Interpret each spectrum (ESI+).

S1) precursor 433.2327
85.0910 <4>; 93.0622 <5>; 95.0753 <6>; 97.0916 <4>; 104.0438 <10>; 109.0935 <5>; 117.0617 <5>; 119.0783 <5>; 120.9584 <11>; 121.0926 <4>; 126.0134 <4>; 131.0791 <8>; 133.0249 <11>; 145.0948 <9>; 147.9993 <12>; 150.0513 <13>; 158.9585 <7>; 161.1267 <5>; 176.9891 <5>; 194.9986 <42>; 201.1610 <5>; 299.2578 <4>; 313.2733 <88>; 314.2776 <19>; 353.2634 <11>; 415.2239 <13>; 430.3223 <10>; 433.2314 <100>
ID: Composition C19H39NaO7P+; not identified further. Observed at 448 s.

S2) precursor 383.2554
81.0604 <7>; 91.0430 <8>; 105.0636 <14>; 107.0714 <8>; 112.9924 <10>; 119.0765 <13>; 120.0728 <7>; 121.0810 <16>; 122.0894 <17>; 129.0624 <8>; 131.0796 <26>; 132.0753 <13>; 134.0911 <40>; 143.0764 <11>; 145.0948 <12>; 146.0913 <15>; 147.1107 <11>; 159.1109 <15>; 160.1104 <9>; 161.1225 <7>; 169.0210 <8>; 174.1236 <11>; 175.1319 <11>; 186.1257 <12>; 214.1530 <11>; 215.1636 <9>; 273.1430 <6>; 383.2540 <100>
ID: Best ion formula, uncertain: C18H40O6P+. This scan alone may not settle the call. Some main peaks are unassigned, so the spectrum may be mixed. Observed at 470 s.

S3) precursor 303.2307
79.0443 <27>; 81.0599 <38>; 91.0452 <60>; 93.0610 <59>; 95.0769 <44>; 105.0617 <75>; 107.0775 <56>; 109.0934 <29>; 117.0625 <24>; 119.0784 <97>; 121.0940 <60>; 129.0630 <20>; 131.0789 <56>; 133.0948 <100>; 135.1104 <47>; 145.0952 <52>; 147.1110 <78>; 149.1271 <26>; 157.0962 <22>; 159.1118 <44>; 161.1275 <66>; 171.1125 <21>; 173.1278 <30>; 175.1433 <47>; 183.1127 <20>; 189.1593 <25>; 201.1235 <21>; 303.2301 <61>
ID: No formula scored well. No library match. Observed at 460 s.

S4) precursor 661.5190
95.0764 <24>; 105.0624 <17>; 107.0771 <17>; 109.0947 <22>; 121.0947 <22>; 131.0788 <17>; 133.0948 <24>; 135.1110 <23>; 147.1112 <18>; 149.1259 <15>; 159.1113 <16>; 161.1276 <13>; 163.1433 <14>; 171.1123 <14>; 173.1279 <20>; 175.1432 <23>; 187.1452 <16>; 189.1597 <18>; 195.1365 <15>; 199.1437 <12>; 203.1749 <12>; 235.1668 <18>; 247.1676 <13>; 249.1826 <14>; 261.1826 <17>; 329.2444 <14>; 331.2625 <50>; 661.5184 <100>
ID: Possibly a dimer of the ion at 331.2625. Low-mass fragments fit 163.1433 C7H19N2O2+. No formula scored well. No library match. Observed at 490 s.

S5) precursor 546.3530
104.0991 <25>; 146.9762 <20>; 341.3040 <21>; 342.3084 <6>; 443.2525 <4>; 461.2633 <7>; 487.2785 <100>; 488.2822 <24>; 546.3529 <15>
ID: Tentatively the lipid LPC 18:0 (C26H54NO7P, [M+Na]+). Observed at 463 s.
Peaks: 546.3529: C26H54NNaO7P+ precursor; 487.2785: C23H45NaO7P+ (loss of C3H9N); 461.2633: C21H43NaO7P+ (loss of C5H11N); 443.2525: C21H41NaO6P+ (loss of C5H13NO); 341.3040: C21H41O3+

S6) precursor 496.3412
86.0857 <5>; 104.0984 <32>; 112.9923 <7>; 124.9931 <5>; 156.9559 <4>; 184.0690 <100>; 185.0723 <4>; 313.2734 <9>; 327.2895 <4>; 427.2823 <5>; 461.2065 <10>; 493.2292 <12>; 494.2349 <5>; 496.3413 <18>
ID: Composition C24H51NO7P+; not identified further. Observed at 471 s.

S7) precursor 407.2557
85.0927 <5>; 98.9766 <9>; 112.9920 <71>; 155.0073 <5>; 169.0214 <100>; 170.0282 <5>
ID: Best ion formula, uncertain: C20H40O6P+. Another ion of the same compound would help confirm this. Observed at 487 s.

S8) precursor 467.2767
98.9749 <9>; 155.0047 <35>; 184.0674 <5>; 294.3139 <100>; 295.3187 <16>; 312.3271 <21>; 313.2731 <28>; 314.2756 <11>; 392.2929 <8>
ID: Best ion formula, uncertain: C22H44O8P+. This scan alone may not settle the call. Observed at 445 s.

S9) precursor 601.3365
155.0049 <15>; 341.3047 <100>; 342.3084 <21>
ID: Likely the lipid LPI 18:0 (C27H53O12P, [M+H]+). Observed at 468 s.
Peaks: 341.3047: C21H41O3+

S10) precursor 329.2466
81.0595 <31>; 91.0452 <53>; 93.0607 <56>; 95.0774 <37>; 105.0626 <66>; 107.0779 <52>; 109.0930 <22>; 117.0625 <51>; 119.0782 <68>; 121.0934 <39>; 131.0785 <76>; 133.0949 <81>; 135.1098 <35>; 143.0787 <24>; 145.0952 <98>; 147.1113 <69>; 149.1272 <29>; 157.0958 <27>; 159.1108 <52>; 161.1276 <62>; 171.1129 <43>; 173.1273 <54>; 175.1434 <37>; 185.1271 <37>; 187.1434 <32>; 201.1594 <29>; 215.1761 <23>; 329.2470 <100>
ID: Best ion formula, uncertain: C22H33O2+. This scan alone may not settle the call. Some main peaks are unassigned, so the spectrum may be mixed. Observed at 475 s.

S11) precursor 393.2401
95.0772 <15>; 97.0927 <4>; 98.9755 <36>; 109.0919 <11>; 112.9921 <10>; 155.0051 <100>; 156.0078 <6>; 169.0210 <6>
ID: Composition C19H38O6P+; not identified further. This scan alone may not settle the call. Observed at 449 s.

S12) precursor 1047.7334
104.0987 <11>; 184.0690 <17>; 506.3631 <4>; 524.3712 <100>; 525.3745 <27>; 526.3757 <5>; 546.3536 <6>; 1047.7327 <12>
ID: Composition C52H109N2O14P2+; not identified further. Some main peaks are unassigned, so the spectrum may be mixed. Observed at 432 s.

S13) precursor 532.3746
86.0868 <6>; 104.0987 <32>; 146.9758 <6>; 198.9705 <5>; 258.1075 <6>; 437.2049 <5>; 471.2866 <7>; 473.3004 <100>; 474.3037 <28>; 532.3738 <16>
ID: C26H56NNaO6P+; most likely C26H56NO6P as [M+Na]+. No structure assigned. Likely class: Glycerophospholipids. This scan alone may not settle the call. Observed at 446 s.
Peaks: 532.3738: C26H56NNaO6P+ precursor; 473.3004: C23H47NaO6P+ (loss of C3H9N)

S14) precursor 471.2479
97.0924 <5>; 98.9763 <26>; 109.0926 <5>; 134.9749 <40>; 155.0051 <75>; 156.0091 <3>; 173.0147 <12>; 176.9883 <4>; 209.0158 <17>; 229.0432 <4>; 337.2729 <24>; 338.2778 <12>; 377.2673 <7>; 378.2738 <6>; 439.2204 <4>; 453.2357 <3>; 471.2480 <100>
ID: C22H41NaO7P+; most likely C22H41O7P as [M+Na]+. No structure assigned. This scan alone may not settle the call. Observed at 465 s.
Possible structures for C22H41O7P [M+Na]+ (probability): CCCCCC=CCC=CCCCCCCCC(=O)OCC(O)COP(=O)(O)OC (0.43); CCCCCC=CCC=CCCCCCCCC(=O)OC(CO)COP(=O)(O)OC (in silico) (0.03); none of these (0.54)
Peaks: 471.2480: C22H41NaO7P+ precursor; 453.2357: C22H39NaO6P+ (loss of H2O); 439.2204: C21H37NaO6P+ (loss of CH4O); 377.2673: C21H38NaO4+ (loss of CH3O3P)

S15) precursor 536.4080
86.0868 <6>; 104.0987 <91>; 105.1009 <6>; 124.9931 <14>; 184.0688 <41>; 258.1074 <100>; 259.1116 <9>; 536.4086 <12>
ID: Best ion formula, uncertain: C28H59NO6P+. This scan alone may not settle the call. Some main peaks are unassigned, so the spectrum may be mixed. Observed at 442 s.

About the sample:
Organism: Kyphosus hawaiiensis
MS platform: maXis
Preparation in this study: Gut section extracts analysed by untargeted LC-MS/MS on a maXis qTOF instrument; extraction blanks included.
Material: gut (foregut or midgut)
Setting: wild-caught
Treatment: wild diet
Title: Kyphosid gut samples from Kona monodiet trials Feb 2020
Tags: fish, seaweed, digestion, metabolomics
